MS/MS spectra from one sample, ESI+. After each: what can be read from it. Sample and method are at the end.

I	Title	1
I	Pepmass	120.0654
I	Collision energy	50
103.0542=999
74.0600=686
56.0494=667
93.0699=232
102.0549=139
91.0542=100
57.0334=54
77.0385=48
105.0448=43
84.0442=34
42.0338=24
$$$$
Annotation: The ion is C4H10NO3+. Likely class: Carboxylic acids and derivatives. RT 19.3 min.
Peak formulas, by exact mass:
  m/z 56.0494 C3H6N+ loss of CH2O2 + H2O
  m/z 57.0334 C3H5O+ loss of CH5NO2
  m/z 74.0600 C3H8NO+ loss of CH2O2
  m/z 102.0549 C4H8NO2+ loss of H2O

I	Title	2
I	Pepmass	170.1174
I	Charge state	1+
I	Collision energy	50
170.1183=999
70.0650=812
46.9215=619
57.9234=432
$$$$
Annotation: Ion C9H16NO2+, likely [M+H]+ of C9H15NO2; structure open. RT 19.3 min.

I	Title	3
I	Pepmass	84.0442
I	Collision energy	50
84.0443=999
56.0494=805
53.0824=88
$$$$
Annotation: The ion is C4H6NO+. A better scan would help confirm this. The spectrum may be mixed. RT 19.3 min.
Peak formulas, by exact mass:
  m/z 56.0494 C3H6N+ loss of CO
  m/z 84.0443 C4H6NO+ precursor

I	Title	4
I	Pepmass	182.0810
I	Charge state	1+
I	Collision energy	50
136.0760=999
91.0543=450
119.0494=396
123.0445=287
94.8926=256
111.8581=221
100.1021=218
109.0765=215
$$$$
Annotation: [M+H]+ of C9H11NO3, probably Tyrosine, NC(Cc1ccc(O)cc1)C(=O)O. RT 19.3 min.
Peak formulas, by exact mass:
  m/z 91.0543 C7H7+ benzyl/tropylium
  m/z 119.0494 C8H7O+ loss of CH5NO2
  m/z 123.0445 C7H7O2+ loss of C2H5NO
  m/z 136.0760 C8H10NO+ tyrosine immonium
Ranked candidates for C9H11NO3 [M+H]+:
  0.90 Tyrosine, NC(Cc1ccc(O)cc1)C(=O)O
  0.10 none of these

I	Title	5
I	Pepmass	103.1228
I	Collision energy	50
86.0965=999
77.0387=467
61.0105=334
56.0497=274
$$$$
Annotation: Ion C5H15N2+, likely [M+H]+ of C5H14N2; structure open. RT 19.3 min.
Peak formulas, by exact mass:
  m/z 56.0497 C3H6N+ loss of C2H9N
  m/z 86.0965 C5H12N+ loss of NH3
Ranked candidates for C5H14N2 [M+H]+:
  0.12 Dimethylaminopropylamine, CN(C)CCCN
  0.12 Cadaverine, NCCCCCN
  0.76 none of these

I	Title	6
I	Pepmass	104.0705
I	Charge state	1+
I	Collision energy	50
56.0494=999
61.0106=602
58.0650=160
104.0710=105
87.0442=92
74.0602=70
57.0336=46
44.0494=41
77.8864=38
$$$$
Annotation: Ion C4H10NO2+, likely [M+H]+ of C4H9NO2; structure open. RT 19.3 min.
Peak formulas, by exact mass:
  m/z 44.0494 C2H6N+ loss of C2H4O2
  m/z 56.0494 C3H6N+ loss of CH4O2
  m/z 57.0336 C3H5O+ loss of CH5NO
  m/z 58.0650 C3H8N+ loss of CH2O2
  m/z 74.0602 C3H8NO+ loss of CH2O
  m/z 87.0442 C4H7O2+ loss of NH3
  m/z 104.0710 C4H10NO2+ precursor
Ranked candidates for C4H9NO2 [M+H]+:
  0.11 (3-aminooxetan-3-yl)methanol, NC1(CO)COC1
  0.89 none of these

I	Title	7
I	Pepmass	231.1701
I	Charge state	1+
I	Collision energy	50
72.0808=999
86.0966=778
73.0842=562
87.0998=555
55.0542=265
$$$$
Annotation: Ion C11H23N2O3+, likely [M+H]+ of C11H22N2O3; structure open. RT 19.2 min.
Peak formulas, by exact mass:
  m/z 55.0542 C4H7+
  m/z 72.0808 C4H10N+
  m/z 86.0966 C5H12N+
Ranked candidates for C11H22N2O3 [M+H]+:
  0.13 Valylleucine, CC(C)CC(NC(=O)C(N)C(C)C)C(=O)O
  0.09 ValylIsoleucine, CCC(C)C(NC(=O)C(N)C(C)C)C(=O)O
  0.78 none of these

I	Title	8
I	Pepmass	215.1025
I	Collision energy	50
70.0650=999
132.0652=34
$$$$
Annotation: Ion C9H15N2O4+, likely [M+H]+ of C9H14N2O4; structure open. The spectrum may be mixed. RT 19.3 min.
Peak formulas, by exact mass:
  m/z 70.0650 C4H8N+

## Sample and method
Sample origin: Escherichia coli
Acquired on: Thermo Orbitrap Exploris 240
Treatment: untreated growth control
Time: 0 h
Strain: clinical isolate
Material: culture supernatant
Title: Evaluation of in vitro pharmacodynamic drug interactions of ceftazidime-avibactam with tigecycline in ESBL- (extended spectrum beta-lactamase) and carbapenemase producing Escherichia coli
